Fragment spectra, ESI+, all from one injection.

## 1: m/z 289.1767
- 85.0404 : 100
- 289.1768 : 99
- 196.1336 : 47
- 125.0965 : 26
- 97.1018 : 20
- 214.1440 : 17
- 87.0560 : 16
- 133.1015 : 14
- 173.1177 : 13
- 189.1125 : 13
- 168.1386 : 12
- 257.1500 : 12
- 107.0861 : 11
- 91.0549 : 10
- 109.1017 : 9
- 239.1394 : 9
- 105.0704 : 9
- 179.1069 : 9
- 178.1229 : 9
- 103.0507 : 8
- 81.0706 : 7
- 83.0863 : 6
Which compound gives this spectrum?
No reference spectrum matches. Tentative formulas, best first: C13H25N2O5+ (100% of fragment height). The first would be C13H24N2O5 as [M+H]+. If C13H25N2O5+: main product ions: 257.1500 C12H21N2O4+, 239.1394 C12H19N2O3+, 214.1440 C11H20NO3+, 196.1336 C11H18NO2+, 189.1125 C9H17O4+, 179.1069 C11H15O2+, 178.1229 C11H16NO+, 173.1177 C9H17O3+, 168.1386 C10H18NO+, 133.1015 C10H13+, 125.0965 C8H13O+, 109.1017 C8H13+, 107.0861 C8H11+, 105.0704 C8H9+, 103.0507 C3H7N2O2+, 97.1018 C7H13+, 91.0549 C7H7+, 87.0560 C3H7N2O+, 85.0404 C3H5N2O+, 83.0863 C6H11+, 81.0706 C6H9+. Losses from the precursor: CH4O to 257.1500, C2H5NO2 to 214.1440. tR 4.0 min.

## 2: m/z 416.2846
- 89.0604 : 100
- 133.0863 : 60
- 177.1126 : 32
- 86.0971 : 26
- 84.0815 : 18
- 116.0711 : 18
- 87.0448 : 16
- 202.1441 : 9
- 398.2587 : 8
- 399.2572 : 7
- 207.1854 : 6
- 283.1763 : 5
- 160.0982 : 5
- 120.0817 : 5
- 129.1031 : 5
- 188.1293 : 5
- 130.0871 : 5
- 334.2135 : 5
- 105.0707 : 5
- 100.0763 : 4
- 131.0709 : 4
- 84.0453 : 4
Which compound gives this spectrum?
Tentative composition C18H42NO9+. Likely class: Organooxygen compounds. This scan alone may not settle the call. tR 4.1 min.
Peaks: 283.1763 = C12H27O7+; 202.1441 = C10H20NO3+; 188.1293 = C9H18NO3+; 177.1126 = C8H17O4+; 160.0982 = C7H14NO3+; 133.0863 = C6H13O3+; 131.0709 = C6H11O3+; 105.0707 = C8H9+; 89.0604 = C4H9O2+; 87.0448 = C4H7O2+

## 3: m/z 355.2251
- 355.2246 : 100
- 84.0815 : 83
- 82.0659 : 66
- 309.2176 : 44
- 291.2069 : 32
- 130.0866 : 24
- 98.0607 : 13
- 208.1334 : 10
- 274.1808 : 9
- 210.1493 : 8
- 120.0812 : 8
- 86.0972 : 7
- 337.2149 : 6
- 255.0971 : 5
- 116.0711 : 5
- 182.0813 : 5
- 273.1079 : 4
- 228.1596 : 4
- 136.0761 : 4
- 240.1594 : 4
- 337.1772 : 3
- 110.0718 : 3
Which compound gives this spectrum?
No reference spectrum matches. No confident formula. By mass alone: 130.0866 C6H12NO2+, 120.0812 C8H10N+, 116.0711 C5H10NO2+, 98.0607 C5H8NO+, 86.0972 C5H12N+, 84.0815 C5H10N+, 82.0659 C5H8N+. Commonly read as 84.0815 (lysine or pipecolate immonium), though other structures fit. tR 3.6 min.

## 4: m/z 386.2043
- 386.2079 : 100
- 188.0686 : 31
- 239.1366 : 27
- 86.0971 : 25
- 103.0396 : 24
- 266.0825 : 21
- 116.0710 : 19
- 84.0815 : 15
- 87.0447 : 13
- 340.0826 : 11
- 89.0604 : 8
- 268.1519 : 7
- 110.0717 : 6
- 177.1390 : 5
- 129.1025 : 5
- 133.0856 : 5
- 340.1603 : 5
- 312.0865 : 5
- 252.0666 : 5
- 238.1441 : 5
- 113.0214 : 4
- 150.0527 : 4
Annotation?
Tentatively Val-Val-Phe, CC(C)C(N)C(=O)NC(C(=O)NC(Cc1ccccc1)C(=O)O)C(C)C or a related isomer (C19H29N3O4, [M+Na]+). tR 3.9 min.
Ranked candidates for C19H29N3O4 [M+Na]+: Val-Val-Phe, CC(C)C(N)C(=O)NC(C(=O)NC(Cc1ccccc1)C(=O)O)C(C)C, p=35%; something else, p=65%
Peaks: 386.2079 = C19H29N3NaO4+ (precursor); 268.1519 = C12H23NNaO4+; 239.1366 = C10H20N2NaO3+; 238.1441 = C13H20NO3+; 188.0686 = C9H11NNaO2+; 177.1390 = C11H17N2+; 150.0527 = C6H9NNaO2+; 129.1025 = C6H13N2O+; 116.0710 = C5H10NO2+; 113.0214 = C3H6NaO3+; 110.0717 = C5H8N3+; 103.0396 = C4H7O3+; 87.0447 = C4H7O2+; 86.0971 = C5H12N+; 84.0815 = C5H10N+

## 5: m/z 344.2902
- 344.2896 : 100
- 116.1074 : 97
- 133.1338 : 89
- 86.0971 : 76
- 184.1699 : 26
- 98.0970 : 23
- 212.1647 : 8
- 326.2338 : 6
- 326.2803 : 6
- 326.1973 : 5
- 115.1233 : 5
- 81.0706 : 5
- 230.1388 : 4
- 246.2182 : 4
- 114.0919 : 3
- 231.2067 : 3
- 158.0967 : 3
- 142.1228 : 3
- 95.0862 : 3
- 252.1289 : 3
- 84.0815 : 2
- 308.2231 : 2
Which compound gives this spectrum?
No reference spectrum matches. Tentative formulas, best first: C18H38N3O3+ (88% of fragment height). The first would be C18H37N3O3 as [M+H]+. If C18H38N3O3+: peaks explained: 326.2803 C18H36N3O2+, 212.1647 C12H22NO2+, 184.1699 C11H22NO+, 133.1338 C6H17N2O+, 116.1074 C6H14NO+, 115.1233 C6H15N2+, 98.0970 C6H12N+, 86.0971 C5H12N+, 81.0706 C6H9+. tR 4.4 min.

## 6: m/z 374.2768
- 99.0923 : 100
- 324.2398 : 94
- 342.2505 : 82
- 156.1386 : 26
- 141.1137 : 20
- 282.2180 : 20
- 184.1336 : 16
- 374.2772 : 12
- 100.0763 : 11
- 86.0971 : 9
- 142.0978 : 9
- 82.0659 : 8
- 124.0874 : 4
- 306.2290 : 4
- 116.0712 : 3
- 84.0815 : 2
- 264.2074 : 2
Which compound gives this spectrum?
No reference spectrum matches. Tentative formulas, best first: C17H36N5O4+ (100% of fragment height). Losses from the precursor: CH4O to 342.2505. By mass alone: 156.1386 C9H18NO+, 142.0978 C6H12N3O+, 141.1137 C6H13N4+, 100.0763 C5H10NO+, 99.0923 C5H11N2+, 86.0971 C5H12N+, 82.0659 C5H8N+. tR 3.6 min.

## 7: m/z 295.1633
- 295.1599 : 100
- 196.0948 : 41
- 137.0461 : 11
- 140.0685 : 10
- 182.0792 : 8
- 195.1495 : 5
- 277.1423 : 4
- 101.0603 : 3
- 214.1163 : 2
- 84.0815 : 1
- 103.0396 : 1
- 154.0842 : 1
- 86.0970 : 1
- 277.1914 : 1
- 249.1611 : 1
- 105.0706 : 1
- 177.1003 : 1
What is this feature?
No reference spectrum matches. No confident formula. By mass alone: 101.0603 C5H9O2+. tR 4.0 min.

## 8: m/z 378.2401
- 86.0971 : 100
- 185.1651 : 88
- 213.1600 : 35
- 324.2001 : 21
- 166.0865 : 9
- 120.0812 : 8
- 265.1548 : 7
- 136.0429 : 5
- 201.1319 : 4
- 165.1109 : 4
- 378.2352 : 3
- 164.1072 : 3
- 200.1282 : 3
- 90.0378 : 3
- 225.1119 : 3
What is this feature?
Tentatively Ile-Val-Phe, CCC(C)C(N)C(=O)NC(C(=O)NC(Cc1ccccc1)C(=O)O)C(C)C or a related isomer (C20H31N3O4, [M+H]+). tR 4.2 min.
Ranked candidates for C20H31N3O4 [M+H]+: Ile-Val-Phe, CCC(C)C(N)C(=O)NC(C(=O)NC(Cc1ccccc1)C(=O)O)C(C)C, p=44%; Leu-Val-Phe, CC(C)CC(N)C(=O)NC(C(=O)NC(Cc1ccccc1)C(=O)O)C(C)C, p=4%; Val-Ile-Phe, CCC(C)C(NC(=O)C(N)C(C)C)C(=O)NC(Cc1ccccc1)C(=O)O, p=3%; something else, p=49%
Peaks: 378.2352 = C20H32N3O4+ (precursor); 265.1548 = C14H21N2O3+; 213.1600 = C11H21N2O2+; 185.1651 = C10H21N2O+; 166.0865 = C9H12NO2+; 120.0812 = C8H10N+; 86.0971 = C5H12N+

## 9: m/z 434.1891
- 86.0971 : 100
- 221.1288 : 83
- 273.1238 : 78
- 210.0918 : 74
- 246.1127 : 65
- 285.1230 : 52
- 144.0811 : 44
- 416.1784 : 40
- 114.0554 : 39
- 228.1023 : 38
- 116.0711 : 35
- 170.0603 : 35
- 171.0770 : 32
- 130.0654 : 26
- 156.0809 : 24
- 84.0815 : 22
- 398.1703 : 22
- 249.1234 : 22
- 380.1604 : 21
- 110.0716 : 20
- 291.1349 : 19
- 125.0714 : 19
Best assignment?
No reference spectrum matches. Tentative formulas, best first: C16H28N5O9+ (93% of fragment height). Losses from the precursor: H2O to 416.1784. By mass alone: 171.0770 C7H11N2O3+, 156.0809 C11H10N+, 144.0811 C10H10N+, 130.0654 C9H8N+, 125.0714 C6H9N2O+, 116.0711 C5H10NO2+, 114.0554 C5H8NO2+, 110.0716 C5H8N3+, 86.0971 C5H12N+, 84.0815 C5H10N+. Commonly read as 130.0654 (indole methylene), 110.0716 (histidine immonium), 86.0971 (leucine or isoleucine immonium), though other structures fit. tR 3.7 min.

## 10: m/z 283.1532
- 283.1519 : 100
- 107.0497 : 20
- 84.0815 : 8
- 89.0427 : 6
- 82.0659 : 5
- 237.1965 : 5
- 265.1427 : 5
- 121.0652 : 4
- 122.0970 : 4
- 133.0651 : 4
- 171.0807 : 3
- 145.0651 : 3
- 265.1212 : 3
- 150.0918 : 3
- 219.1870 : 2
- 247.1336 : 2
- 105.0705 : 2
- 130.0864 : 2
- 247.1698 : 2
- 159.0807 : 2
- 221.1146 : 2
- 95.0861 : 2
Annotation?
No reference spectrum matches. No confident formula. Losses from the precursor: H2O to 265.1427, 2 H2O to 247.1336. By mass alone: 150.0918 C9H12NO+, 122.0970 C8H12N+, 121.0652 C8H9O+, 107.0497 C7H7O+, 105.0705 C8H9+, 95.0861 C7H11+, 84.0815 C5H10N+, 82.0659 C5H8N+. Commonly read as 84.0815 (lysine or pipecolate immonium), though other structures fit. tR 4.4 min.

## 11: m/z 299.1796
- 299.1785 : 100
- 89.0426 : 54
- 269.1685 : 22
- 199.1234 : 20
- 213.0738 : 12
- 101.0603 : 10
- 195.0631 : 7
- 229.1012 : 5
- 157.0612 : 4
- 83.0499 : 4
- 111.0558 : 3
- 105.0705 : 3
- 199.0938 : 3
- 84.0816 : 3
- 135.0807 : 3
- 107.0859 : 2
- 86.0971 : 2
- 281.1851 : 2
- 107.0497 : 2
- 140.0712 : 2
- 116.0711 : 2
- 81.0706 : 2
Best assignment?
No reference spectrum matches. Tentative formulas, best first: C15H27N2O2S+ (77% of fragment height). Losses from the precursor: CH2O to 269.1685. By mass alone: 111.0558 C5H7N2O+, 105.0705 C8H9+, 101.0603 C5H9O2+, 84.0816 C5H10N+, 83.0499 C5H7O+. tR 4.3 min.

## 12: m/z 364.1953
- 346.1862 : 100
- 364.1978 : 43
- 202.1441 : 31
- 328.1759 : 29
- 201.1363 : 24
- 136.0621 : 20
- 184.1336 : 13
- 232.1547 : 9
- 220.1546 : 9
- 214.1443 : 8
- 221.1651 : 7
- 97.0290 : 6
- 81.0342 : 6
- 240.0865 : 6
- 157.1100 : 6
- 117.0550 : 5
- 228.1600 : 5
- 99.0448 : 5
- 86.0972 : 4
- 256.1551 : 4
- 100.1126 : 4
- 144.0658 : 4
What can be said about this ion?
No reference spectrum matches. Tentative formulas, best first: C16H30NO8+ (86% of fragment height); C14H31NNaO8+ (71% of fragment height). The first would be C16H29NO8 as [M+H]+. If C16H30NO8+: main product ions: 346.1862 C16H28NO7+, 328.1759 C16H26NO6+, 256.1551 C13H22NO4+, 232.1547 C11H22NO4+, 228.1600 C12H22NO3+, 220.1546 C10H22NO4+, 214.1443 C11H20NO3+, 202.1441 C10H20NO3+, 184.1336 C10H18NO2+, 117.0550 C5H9O3+, 99.0448 C5H7O2+, 97.0290 C5H5O2+, 86.0972 C5H12N+, 81.0342 C5H5O+. Losses from the precursor: H2O to 346.1862. tR 4.2 min.

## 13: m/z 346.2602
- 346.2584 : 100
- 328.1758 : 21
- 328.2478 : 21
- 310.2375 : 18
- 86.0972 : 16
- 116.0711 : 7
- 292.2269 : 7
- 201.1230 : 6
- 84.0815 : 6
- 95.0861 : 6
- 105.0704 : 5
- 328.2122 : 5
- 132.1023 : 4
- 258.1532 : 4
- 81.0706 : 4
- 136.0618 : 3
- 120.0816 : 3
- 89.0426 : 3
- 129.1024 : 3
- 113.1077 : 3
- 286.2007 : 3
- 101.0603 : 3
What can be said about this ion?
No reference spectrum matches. No confident formula. By mass alone: 132.1023 C6H14NO2+, 120.0816 C8H10N+, 116.0711 C5H10NO2+, 113.1077 C6H13N2+, 105.0704 C8H9+, 101.0603 C5H9O2+, 95.0861 C7H11+, 86.0972 C5H12N+, 84.0815 C5H10N+, 81.0706 C6H9+. Commonly read as 120.0816 (phenylalanine immonium), 86.0972 (leucine or isoleucine immonium), 84.0815 (lysine or pipecolate immonium), though other structures fit. tR 4.0 min.

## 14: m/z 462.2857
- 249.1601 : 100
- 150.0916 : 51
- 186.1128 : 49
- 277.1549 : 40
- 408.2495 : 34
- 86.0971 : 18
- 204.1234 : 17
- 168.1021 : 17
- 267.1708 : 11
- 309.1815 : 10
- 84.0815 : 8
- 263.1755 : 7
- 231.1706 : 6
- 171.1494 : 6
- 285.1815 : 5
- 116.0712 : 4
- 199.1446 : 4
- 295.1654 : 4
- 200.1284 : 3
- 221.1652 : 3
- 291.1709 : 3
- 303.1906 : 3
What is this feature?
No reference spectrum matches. No confident formula. By mass alone: 150.0916 C9H12NO+, 86.0971 C5H12N+, 84.0815 C5H10N+. Commonly read as 86.0971 (leucine or isoleucine immonium), though other structures fit. tR 3.6 min.

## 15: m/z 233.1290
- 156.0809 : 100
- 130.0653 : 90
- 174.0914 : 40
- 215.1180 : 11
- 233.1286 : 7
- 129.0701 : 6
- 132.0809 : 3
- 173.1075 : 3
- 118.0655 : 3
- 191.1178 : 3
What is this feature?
[M+H]+ of C13H16N2O2; best candidate, uncertain: N-acetyl-l-tryptophanol, CC(=O)NC(CO)Cc1c[nH]c2ccccc12. tR 3.8 min.
Ranked candidates for C13H16N2O2 [M+H]+: N-acetyl-l-tryptophanol, CC(=O)NC(CO)Cc1c[nH]c2ccccc12, p=62%; something else, p=38%
Peaks: 233.1286 = C13H17N2O2+ (precursor); 215.1180 = C13H15N2O+ (H2O lost); 174.0914 = C11H12NO+ (C2H5NO lost); 156.0809 = C11H10N+ (C2H7NO2 lost); 130.0653 = C9H8N+; 129.0701 = C10H9+

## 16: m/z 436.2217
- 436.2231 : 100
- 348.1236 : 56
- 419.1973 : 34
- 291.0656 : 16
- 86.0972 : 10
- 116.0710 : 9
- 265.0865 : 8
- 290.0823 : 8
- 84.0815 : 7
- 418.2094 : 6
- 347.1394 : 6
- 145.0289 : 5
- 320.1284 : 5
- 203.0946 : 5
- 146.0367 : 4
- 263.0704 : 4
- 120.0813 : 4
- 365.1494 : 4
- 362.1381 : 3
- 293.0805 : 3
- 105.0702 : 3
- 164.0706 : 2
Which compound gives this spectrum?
Likely formula C25H29N3O4 ([M+H]+, ion C25H30N3O4+). tR 4.3 min.
Ranked candidates for C25H29N3O4 [M+H]+: Cadabicine, O=C1C=Cc2ccc(O)c(c2)Oc2ccc(cc2)C=CC(=O)NCCCNCCCCN1, p=22%; O=C1C=Cc2ccc(cc2)Oc2cc(ccc2O)C=CC(=O)NCCCNCCCCN1 (in silico), p=6%; something else, p=72%
Peaks: 436.2231 = C25H30N3O4+ (precursor); 419.1973 = C25H27N2O4+ (NH3 lost); 365.1494 = C21H21N2O4+ (C4H9N lost); 362.1381 = C22H20NO4+ (C3H10N2 lost); 348.1236 = C21H18NO4+ (C4H12N2 lost); 347.1394 = C21H19N2O3+ (C4H11NO lost); 320.1284 = C20H18NO3+; 291.0656 = C18H11O4+; 290.0823 = C18H12NO3+; 265.0865 = C17H13O3+; 263.0704 = C17H11O3+; 164.0706 = C9H10NO2+; 145.0289 = C9H5O2+; 120.0813 = C8H10N+; 116.0710 = C5H10NO2+; 105.0702 = C8H9+; 86.0972 = C5H12N+; 84.0815 = C5H10N+

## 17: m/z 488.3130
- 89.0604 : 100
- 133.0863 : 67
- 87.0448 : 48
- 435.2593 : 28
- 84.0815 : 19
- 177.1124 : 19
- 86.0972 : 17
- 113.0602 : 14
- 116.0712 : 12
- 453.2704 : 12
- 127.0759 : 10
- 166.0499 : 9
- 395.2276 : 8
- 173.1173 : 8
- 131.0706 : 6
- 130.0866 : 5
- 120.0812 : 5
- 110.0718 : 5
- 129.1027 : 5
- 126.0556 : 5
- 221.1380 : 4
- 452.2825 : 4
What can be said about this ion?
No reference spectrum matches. Tentative formulas, best first: C23H48NNaO6P+ (83% of fragment height). By mass alone: 133.0863 C6H13O3+, 131.0706 C6H11O3+, 130.0866 C6H12NO2+, 127.0759 C7H11O2+, 120.0812 C8H10N+, 116.0712 C5H10NO2+, 113.0602 C6H9O2+, 89.0604 C4H9O2+, 87.0448 C4H7O2+, 86.0972 C5H12N+, 84.0815 C5H10N+. Commonly read as 133.0863 (polyethylene glycol unit), 89.0604 (polyethylene glycol unit), 86.0972 (leucine or isoleucine immonium), though other structures fit. tR 4.3 min.

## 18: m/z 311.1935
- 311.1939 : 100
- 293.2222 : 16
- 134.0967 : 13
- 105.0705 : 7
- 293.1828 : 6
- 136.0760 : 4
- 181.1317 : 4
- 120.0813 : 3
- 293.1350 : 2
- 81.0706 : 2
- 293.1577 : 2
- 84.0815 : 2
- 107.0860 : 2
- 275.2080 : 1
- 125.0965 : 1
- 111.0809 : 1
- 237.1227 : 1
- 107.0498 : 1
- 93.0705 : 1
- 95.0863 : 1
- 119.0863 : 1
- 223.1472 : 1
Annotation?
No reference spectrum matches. No confident formula. Losses from the precursor: H2O to 293.1828. By mass alone: 125.0965 C8H13O+, 111.0809 C7H11O+, 107.0860 C8H11+, 107.0498 C7H7O+, 105.0705 C8H9+, 95.0863 C7H11+, 93.0705 C7H9+, 84.0815 C5H10N+, 81.0706 C6H9+. tR 4.4 min.

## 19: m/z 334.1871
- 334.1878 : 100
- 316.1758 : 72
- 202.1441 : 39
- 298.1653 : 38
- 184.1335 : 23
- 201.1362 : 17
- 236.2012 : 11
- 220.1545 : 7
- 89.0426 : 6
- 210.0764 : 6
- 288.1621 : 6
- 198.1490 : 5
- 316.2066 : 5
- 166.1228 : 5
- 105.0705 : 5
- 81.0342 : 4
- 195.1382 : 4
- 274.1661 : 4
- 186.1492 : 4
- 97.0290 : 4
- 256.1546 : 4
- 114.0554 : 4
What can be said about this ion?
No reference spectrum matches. Tentative formulas, best first: C15H28NO7+ (80% of fragment height). The first would be C15H27NO7 as [M+H]+. If C15H28NO7+: fragment formulas: 316.1758 C15H26NO6+, 298.1653 C15H24NO5+, 274.1661 C13H24NO5+, 256.1546 C13H22NO4+, 220.1545 C10H22NO4+, 202.1441 C10H20NO3+, 198.1490 C11H20NO2+, 195.1382 C12H19O2+, 186.1492 C10H20NO2+, 184.1335 C10H18NO2+, 166.1228 C10H16NO+, 114.0554 C5H8NO2+, 105.0705 C8H9+, 97.0290 C5H5O2+, 81.0342 C5H5O+. Losses from the precursor: H2O to 316.1758, 2 H2O to 298.1653, C5H8O4 to 202.1441. tR 4.4 min.

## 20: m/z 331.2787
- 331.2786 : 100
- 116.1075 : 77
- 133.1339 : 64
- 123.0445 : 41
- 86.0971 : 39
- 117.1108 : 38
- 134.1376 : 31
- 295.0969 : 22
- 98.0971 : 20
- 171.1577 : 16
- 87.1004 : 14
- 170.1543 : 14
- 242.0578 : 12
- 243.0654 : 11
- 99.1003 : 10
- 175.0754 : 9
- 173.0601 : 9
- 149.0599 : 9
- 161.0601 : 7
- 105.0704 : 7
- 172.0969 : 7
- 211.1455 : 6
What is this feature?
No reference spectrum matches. No confident formula. By mass alone: 133.1339 C6H17N2O+, 123.0445 C7H7O2+, 116.1075 C6H14NO+, 105.0704 C8H9+, 98.0971 C6H12N+, 86.0971 C5H12N+. Commonly read as 86.0971 (leucine or isoleucine immonium), though other structures fit. tR 3.8 min.

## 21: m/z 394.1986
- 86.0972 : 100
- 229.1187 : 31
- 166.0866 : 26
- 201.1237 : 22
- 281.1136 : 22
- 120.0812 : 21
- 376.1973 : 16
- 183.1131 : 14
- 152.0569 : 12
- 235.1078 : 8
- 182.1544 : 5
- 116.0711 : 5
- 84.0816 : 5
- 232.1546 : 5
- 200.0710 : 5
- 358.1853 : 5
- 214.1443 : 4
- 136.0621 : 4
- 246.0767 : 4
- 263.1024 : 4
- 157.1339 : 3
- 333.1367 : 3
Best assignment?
Likely formula C19H27N3O6 ([M+H]+, ion C19H28N3O6+). tR 4.0 min.
Ranked candidates for C19H27N3O6 [M+H]+: Ile-Asp-Phe, CCC(C)C(N)C(=O)NC(CC(=O)O)C(=O)NC(Cc1ccccc1)C(=O)O, p=30%; Leu-Asp-Phe, CC(C)CC(N)C(=O)NC(CC(=O)O)C(=O)NC(Cc1ccccc1)C(=O)O, p=12%; something else, p=58%
Peaks: 281.1136 = C13H17N2O5+; 246.0767 = C13H12NO4+; 235.1078 = C12H15N2O3+; 232.1546 = C11H22NO4+; 229.1187 = C10H17N2O4+; 214.1443 = C11H20NO3+; 201.1237 = C9H17N2O3+; 200.0710 = C12H10NO2+; 183.1131 = C9H15N2O2+; 182.1544 = C11H20NO+; 166.0866 = C9H12NO2+; 120.0812 = C8H10N+; 116.0711 = C5H10NO2+; 86.0972 = C5H12N+; 84.0816 = C5H10N+

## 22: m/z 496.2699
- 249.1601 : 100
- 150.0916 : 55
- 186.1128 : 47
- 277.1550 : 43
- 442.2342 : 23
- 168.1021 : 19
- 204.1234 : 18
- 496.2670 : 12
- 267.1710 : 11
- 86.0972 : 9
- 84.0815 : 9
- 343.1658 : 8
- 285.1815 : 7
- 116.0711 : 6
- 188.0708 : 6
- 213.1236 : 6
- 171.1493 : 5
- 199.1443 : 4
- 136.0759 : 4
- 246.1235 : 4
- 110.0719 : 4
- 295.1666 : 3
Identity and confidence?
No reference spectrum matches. No confident formula. By mass alone: 150.0916 C9H12NO+, 116.0711 C5H10NO2+, 86.0972 C5H12N+, 84.0815 C5H10N+. tR 3.9 min.

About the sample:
Species: Mus musculus
Acquired on: Q Exactive
Study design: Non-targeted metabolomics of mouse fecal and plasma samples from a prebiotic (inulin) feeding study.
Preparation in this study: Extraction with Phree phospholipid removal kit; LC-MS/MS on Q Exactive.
Treatment: inulin prebiotic
Extract: Phree phospholipid removal kit
Material: feces
Dataset: Plasma and Fecal Samples
